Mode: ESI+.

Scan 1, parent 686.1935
[431.1868, 100] C27H27O5+
[430.1334, 65] C18H24NO11+
[429.2291, 58] C25H33O6+
[667.9432, 39]
[668.7888, 21]
[625.7883, 16]
[356.1143, 15] C19H18NO6+
[341.0755, 13] C14H15NO9+•
[343.0499, 12] C10H15O13+
[653.0562, 11]
[355.1539, 10] C21H23O5+
[579.2358, 10]
[642.0483, 10]
[357.1805, 8]
[669.6581, 8]
[641.1779, 7]
[601.0236, 7]
[601.9611, 7]
[478.8918, 6]
[650.8657, 6]
[623.8510, 6]
[597.8974, 6]
[269.1316, 5] C21H17+
[447.2397, 5]
[677.4678, 5]
[623.0389, 5]
[645.3532, 5]
[222.0177, 5]
ID: Best ion formula, uncertain: C29H36NO18+. Retention time: 2.0 min.

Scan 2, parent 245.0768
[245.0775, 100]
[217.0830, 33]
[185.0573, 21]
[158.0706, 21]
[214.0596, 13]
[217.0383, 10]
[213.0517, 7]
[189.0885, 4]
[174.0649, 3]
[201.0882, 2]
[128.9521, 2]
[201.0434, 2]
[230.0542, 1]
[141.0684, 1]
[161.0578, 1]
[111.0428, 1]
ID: Precursor loses CH4O to 213.0517. Retention time: 6.1 min.

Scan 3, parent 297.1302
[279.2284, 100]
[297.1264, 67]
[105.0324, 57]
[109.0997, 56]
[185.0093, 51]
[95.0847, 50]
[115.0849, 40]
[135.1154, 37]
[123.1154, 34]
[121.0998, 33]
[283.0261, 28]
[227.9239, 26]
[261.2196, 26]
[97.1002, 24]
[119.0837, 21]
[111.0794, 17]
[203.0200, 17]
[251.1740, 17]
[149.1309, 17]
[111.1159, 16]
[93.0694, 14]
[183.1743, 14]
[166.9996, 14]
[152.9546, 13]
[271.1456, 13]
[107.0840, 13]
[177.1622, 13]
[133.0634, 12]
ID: Fragments with one fitting formula: 111.1159 C8H15+, 95.0847 C7H11+, 93.0694 C7H9+. Retention time: 7.3 min.

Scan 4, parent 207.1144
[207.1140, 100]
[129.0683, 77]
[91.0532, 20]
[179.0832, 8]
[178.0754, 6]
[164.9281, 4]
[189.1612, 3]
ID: Precursor loses C6H6 to 129.0683. Tentative formulas, best first: C14H16Na+ (52% of fragment height). Retention time: 11.8 min.

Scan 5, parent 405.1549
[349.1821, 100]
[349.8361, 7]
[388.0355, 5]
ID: Tentative formulas, best first: C20H23F2N4OS+ (45% of fragment height). If right, neutral C20H22F2N4OS, [M+H]+. Retention time: 12.7 min.

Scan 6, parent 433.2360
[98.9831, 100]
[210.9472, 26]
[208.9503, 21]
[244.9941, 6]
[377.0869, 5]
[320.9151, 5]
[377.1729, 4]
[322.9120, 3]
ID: Tentative formulas, best first: C24H34KN4O+ (39% of fragment height). If right, neutral C24H34N4O, [M+K]+. Retention time: 13.3 min.

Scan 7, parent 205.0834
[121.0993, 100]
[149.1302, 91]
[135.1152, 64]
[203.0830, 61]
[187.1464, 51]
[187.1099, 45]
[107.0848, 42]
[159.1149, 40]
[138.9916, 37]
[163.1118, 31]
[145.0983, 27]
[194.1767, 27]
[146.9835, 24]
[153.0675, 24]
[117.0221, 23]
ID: Best ion formula, uncertain: C10H14NaO3+. The call may need more than this one scan. Retention time: 13.5 min.

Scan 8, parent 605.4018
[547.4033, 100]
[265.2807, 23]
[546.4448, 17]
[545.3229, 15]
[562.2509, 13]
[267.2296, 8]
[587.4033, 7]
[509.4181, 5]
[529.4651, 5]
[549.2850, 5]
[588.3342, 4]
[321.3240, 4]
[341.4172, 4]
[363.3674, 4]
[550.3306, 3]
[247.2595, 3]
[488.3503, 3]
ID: No annotation. Retention time: 14.5 min.

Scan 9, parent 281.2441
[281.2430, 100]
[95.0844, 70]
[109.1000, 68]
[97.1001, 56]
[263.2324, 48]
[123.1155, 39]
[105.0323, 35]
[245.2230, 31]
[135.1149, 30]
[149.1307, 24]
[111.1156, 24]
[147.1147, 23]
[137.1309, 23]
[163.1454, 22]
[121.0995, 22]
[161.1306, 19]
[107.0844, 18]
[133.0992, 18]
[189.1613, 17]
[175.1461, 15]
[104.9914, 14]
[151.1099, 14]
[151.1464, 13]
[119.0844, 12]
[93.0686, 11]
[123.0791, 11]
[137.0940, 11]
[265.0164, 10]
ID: Precursor loses H2O to 263.2324, 2 H2O to 245.2230. Retention time: 14.8 min.

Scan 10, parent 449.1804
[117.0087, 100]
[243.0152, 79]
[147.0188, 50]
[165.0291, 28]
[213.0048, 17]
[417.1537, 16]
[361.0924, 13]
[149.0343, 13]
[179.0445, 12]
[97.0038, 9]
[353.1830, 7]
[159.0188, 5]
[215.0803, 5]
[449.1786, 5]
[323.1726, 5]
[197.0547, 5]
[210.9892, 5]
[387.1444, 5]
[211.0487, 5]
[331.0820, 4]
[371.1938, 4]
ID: Precursor loses CH4O to 417.1537. Tentative formulas, best first: C20H31N2NaO6P+ (100% of fragment height). Retention time: 15.7 min.

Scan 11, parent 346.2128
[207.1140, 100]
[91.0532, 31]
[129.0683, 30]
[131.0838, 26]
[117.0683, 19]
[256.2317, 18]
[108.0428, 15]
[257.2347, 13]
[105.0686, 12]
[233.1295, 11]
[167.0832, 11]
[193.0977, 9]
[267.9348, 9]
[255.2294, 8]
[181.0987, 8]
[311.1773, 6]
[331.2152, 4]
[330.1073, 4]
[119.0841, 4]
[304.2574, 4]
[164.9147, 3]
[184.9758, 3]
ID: Best ion formula, uncertain: C19H28N3O3+. Retention time: 17.3 min.

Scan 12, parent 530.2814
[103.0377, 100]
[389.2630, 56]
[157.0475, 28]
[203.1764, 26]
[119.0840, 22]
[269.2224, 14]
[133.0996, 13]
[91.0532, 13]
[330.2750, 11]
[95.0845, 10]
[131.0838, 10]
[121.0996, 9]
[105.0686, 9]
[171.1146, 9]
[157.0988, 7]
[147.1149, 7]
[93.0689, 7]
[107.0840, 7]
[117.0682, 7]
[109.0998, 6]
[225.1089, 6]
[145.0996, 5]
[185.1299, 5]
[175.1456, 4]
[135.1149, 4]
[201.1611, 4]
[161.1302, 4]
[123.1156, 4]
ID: Best ion formula, uncertain: C22H44NO13+. The call may need more than this one scan. Retention time: 17.4 min.

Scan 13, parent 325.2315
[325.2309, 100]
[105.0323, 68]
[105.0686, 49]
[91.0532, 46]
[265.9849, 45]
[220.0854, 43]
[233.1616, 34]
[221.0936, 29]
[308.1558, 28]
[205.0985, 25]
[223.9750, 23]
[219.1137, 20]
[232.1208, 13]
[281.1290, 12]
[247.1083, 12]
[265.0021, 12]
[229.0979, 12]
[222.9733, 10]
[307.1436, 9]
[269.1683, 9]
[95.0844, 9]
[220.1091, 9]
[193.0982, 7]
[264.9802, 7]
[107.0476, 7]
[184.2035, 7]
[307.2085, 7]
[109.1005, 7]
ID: Precursor loses C4H8 to 269.1683. Fragments with one fitting formula: 109.1005 C8H13+. Retention time: 20.3 min.

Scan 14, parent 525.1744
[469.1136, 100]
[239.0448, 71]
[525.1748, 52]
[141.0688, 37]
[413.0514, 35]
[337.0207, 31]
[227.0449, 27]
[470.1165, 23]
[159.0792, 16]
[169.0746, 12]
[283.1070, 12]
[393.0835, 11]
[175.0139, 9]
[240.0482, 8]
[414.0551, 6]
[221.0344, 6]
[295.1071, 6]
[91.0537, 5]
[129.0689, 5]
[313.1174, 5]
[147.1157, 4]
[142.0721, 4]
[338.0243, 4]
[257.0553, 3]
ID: Precursor loses C4H8 to 469.1136. Fragments with one fitting formula: 91.0537 C7H7+. Retention time: 23.5 min.

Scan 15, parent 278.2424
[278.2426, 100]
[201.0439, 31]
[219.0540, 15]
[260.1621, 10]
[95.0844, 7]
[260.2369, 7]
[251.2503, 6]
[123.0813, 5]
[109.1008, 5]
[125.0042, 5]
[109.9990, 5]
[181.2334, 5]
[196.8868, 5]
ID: No annotation. Retention time: 24.1 min.

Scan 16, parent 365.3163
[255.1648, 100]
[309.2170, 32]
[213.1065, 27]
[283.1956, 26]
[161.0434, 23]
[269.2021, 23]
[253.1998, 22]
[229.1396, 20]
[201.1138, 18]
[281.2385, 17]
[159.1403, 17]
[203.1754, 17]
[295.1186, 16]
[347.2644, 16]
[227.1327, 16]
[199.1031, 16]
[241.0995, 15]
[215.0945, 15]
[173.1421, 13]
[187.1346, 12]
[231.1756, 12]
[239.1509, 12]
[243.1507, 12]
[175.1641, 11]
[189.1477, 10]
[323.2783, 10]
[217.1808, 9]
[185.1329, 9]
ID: Best ion formula, uncertain: C22H41N2O2+. Much of the strong signal is not assigned to this ion. Retention time: 24.7 min.

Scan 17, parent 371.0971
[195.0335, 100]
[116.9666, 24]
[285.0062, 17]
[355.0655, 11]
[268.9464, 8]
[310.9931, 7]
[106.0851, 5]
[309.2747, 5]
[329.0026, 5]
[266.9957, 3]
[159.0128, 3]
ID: Tentative formulas, best first: C15H19F3KN2O3+ (50% of fragment height). If right, neutral C15H19F3N2O3, [M+K]+. Retention time: 25.4 min.

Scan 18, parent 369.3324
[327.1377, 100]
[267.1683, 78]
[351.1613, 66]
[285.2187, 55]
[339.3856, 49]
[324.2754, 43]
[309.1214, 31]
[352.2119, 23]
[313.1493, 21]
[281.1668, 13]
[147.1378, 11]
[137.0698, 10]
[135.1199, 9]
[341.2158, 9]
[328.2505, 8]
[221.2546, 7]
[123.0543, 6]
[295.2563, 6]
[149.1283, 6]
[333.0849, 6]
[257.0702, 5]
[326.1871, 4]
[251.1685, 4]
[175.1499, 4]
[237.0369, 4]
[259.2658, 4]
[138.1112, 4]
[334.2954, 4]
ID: Precursor loses C2H7N to 324.2754. Fragments with one fitting formula: 149.1283 C6H17N2O2+, 147.1378 C8H19O2+. Retention time: 33.6 min.

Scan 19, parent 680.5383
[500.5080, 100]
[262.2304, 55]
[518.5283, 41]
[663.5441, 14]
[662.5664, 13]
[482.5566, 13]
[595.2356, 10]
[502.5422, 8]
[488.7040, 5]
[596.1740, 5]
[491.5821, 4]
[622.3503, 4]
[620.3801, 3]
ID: Tentative formulas, best first: C40H75NO5P+ (39% of fragment height). Retention time: 36.3 min.

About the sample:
Sample origin: Homo sapiens
Mass spectrometer: LTQ Orbitrap Velos
Method: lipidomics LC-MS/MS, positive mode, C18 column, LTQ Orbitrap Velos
Time: 48 h
Material: cultured lung cells, lipid extract
Treatment: mock infection
Extract: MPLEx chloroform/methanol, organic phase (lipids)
Strain: Calu-3
Project: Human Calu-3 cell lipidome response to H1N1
